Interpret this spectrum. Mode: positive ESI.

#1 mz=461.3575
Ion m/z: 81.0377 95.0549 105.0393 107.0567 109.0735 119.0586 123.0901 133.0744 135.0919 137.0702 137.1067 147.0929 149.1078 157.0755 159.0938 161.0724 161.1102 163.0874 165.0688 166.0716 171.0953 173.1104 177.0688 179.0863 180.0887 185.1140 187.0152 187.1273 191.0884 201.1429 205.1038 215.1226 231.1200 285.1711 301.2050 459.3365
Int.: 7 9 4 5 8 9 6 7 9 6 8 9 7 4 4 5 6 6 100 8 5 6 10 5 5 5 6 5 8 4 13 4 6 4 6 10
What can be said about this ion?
Low-mass fragments fit 137.1067 C8H13N2+, 135.0919 C8H11N2+. Elutes at 344 s.

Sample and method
Species: Atheniella aurantiidisca
MS platform: impact HD
Sample metadata: extract: methanol; setting: wild collected, mushroom festival, rural; material: mushroom fruiting body tissue
Data set: Mount Pisgah Mushrooms 2019 Samples
Accession: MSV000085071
